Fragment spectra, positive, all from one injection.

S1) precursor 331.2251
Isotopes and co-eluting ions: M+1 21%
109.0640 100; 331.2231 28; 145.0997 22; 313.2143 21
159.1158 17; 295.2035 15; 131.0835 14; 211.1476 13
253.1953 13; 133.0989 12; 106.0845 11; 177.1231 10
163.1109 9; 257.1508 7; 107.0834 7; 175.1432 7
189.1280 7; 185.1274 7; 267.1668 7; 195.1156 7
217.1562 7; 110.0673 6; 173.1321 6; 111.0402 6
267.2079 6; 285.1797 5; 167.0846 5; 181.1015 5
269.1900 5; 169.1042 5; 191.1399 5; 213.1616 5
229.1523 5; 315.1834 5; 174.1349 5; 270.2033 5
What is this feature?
Precursor loses H2O to 313.2143, 2 H2O to 295.2035. Peaks explained: 313.2143 C21H29O2+, 159.1158 C12H15+, 145.0997 C11H13+, 109.0640 C7H9O+. Likely hydroxyprogesterone, CC(=O)C1(O)CCC2C3CCC4=CC(=O)CCC4(C)C3CCC21C or a close isomer (C21H30O3, [M+H]+). Class: Steroids and steroid derivatives. tR 8.7 min. Collision energy 24.
Chance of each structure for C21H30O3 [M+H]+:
hydroxyprogesterone, CC(=O)C1(O)CCC2C3CCC4=CC(=O)CCC4(C)C3CCC21C, p=0.44
21-hydroxyprogesterone64-85-7, CC12CCC(=O)C=C1CCC1C2CCC2(C)C(C(=O)CO)CCC12, p=0.12
16alpha-hydroxyprogesterone, CC(=O)C1C(O)CC2C3CCC4=CC(=O)CCC4(C)C3CCC21C, p=0.12
CC12CCC(=O)C=C1CCC1C2CCC2(C)C1CCC21OC1(C)O, p=0.06
CC(=O)C1(O)CCC2C3CCC4=CC(=O)CCC4C3C(C)CC21C, p=0.05
something else, p=0.21

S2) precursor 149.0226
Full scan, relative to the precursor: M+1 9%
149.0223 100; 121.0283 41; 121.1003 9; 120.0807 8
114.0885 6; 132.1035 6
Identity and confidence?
Precursor loses CO to 121.0283. tR 8.7 min. Collision energy 9.

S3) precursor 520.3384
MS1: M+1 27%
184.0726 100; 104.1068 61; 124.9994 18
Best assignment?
Likely formula C26H50NO7P ([M+H]+, ion C26H51NO7P+). Class: Glycerophospholipids. tR 8.8 min. Collision energy 39.

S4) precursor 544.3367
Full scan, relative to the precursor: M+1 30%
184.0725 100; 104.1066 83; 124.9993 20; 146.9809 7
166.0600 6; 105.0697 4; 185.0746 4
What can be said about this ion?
Fragments: 184.0725 C5H15NO4P+, 124.9993 C2H6O4P+, 105.0697 C8H9+, 104.1066 C5H14NO+. Likely the lipid LPC 20:4 (C28H50NO7P, [M+H]+). tR 8.8 min. Collision energy 41.

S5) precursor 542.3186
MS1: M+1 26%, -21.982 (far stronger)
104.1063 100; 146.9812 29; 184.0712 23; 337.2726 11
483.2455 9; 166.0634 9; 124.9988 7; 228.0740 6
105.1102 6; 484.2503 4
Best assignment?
A weak lead: LPC 18:2, C26H50NO7P, [M+Na]+. tR 8.8 min. Collision energy 41.

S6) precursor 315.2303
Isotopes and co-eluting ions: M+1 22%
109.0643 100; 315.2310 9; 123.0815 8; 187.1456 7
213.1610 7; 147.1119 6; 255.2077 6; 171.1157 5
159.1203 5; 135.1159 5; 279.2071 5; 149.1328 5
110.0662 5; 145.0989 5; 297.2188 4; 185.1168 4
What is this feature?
[M+H]+ of C21H30O2; best candidate, uncertain: progesterone, CC(=O)C1CCC2C3CCC4=CC(=O)CCC4(C)C3CCC12C. Class: Steroids and steroid derivatives. This scan alone may not settle the call. tR 8.8 min. Collision energy 23.
Chance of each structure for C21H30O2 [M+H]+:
progesterone, CC(=O)C1CCC2C3CCC4=CC(=O)CCC4(C)C3CCC12C, p=0.56
C=C1CCC(O)CC1=CC=C1CCCC2(C)C(C(C)=O)CCC12, p=0.07
CC(=O)C1CCC2C1CCC1(C)C2CCC2=CC(=O)CCC21C, p=0.06
CC(C)C12CCC3C(CCC4=CC(=O)CCC43C)C1CCC2=O, p=0.04
something else, p=0.27

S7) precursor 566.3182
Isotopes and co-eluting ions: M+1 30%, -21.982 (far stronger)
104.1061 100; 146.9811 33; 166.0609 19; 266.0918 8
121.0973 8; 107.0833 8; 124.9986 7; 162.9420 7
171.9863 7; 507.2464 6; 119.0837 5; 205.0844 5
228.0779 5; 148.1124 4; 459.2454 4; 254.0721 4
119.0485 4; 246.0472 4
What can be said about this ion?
Likely the lipid LPC 20:4 (C28H50NO7P, [M+Na]+). Another ion of the same compound would help confirm this. tR 8.9 min. Collision energy 43.

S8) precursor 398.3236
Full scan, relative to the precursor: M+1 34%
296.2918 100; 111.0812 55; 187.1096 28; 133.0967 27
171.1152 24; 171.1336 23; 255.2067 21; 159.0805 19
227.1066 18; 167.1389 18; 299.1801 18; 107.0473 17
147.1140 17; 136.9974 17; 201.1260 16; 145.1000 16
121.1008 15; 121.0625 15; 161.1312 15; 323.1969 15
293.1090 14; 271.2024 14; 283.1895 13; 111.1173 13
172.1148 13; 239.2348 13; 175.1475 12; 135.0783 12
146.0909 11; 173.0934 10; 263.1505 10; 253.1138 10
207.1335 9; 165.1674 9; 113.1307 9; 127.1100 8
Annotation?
Small ions: 171.1152 C13H15+, 161.1312 C12H17+, 146.0909 C5H12N3O2+, 145.1000 C11H13+, 133.0967 C5H13N2O2+, 121.1008 C9H13+. tR 8.9 min. Collision energy 29.4.

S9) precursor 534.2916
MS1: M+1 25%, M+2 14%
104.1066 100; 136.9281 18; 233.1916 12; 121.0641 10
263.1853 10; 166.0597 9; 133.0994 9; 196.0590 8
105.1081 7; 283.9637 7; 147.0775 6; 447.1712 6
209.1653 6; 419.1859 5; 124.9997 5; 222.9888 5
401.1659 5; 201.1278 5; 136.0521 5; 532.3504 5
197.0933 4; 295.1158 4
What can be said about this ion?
A weak lead: LPC 16:0, C24H50NO7P, [M+K]+. Another ion of the same compound would help confirm this. tR 8.9 min. Collision energy 40.

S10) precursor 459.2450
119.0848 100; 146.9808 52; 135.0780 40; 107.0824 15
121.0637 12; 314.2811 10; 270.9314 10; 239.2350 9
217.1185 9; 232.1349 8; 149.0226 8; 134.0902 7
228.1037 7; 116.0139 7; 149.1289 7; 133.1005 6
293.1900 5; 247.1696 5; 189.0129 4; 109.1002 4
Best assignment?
Small ions: 133.1005 C10H13+, 121.0637 C8H9O+, 119.0848 C9H11+. tR 8.9 min. Collision energy 34.

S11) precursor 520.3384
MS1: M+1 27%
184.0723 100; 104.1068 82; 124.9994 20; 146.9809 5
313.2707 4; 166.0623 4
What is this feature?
Fragment formulas: 313.2707 C19H37O3+, 184.0723 C5H15NO4P+, 166.0623 C5H13NO3P+, 124.9994 C2H6O4P+, 104.1068 C5H14NO+. Likely formula C26H50NO7P ([M+H]+, ion C26H51NO7P+). Class: Glycerophospholipids. tR 8.9 min. Collision energy 39.

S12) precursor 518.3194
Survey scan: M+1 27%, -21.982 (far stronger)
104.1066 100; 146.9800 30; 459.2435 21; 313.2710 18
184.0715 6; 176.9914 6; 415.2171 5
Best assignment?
Peaks explained: 459.2435 C21H41NaO7P+, 146.9800 C2H5NaO4P+, 104.1066 C5H14NO+. Likely the lipid LPC 16:0 (C24H50NO7P, [M+Na]+). tR 8.9 min. Collision energy 39.

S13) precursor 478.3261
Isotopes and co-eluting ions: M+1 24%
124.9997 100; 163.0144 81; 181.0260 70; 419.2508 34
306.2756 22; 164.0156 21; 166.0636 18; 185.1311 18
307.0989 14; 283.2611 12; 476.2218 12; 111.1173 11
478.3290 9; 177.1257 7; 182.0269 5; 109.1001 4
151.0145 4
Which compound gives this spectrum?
A weak lead: LPC 16:0, C24H50NO7P, [M+H-H2O]+. Another ion of the same compound would help confirm this. tR 8.9 min. Collision energy 35.8.

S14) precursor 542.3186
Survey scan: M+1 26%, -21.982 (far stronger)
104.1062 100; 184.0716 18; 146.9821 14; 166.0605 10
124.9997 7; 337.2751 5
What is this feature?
A weak lead: LPC 18:2, C26H50NO7P, [M+Na]+. tR 8.9 min. Collision energy 41.

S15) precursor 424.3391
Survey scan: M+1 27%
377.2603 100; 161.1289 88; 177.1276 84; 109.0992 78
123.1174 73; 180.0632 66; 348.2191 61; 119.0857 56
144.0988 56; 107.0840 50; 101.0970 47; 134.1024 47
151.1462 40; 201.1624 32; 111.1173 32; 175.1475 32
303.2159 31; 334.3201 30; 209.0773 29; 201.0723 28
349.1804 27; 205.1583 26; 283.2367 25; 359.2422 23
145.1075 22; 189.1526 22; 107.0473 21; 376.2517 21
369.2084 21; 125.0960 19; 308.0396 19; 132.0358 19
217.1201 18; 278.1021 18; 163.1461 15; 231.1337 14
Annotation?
Small ions: 145.1075 C5H13N4O+. tR 8.9 min. Collision energy 31.

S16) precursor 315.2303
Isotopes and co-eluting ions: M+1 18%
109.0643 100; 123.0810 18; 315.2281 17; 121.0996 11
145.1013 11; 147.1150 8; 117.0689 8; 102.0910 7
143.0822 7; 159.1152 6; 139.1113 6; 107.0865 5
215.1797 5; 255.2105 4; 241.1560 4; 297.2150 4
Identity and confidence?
Tentatively progesterone, CC(=O)C1CCC2C3CCC4=CC(=O)CCC4(C)C3CCC12C or a related isomer (C21H30O2, [M+H]+). This spectrum alone may not be enough to confirm it. tR 9.0 min. Collision energy 23.
Chance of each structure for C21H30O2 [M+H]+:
progesterone, CC(=O)C1CCC2C3CCC4=CC(=O)CCC4(C)C3CCC12C, p=0.43
C=C1CCC(O)CC1=CC=C1CCCC2(C)C(C(C)=O)CCC12, p=0.06
CC(=O)C1CCC2C1CCC1(C)C2CCC2=CC(=O)CCC21C, p=0.05
CC(C)C12CCC3C(CCC4=CC(=O)CCC43C)C1CCC2=O, p=0.03
something else, p=0.43

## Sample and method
Sample origin: Homo sapiens
Acquired on: Agilent 6550 QTOF
This injection: material: follicular fluid; clinical group: unexplained infertility; method: RPLC positive mode; sample source: Follicular fluid; fertility status: UI
Dataset: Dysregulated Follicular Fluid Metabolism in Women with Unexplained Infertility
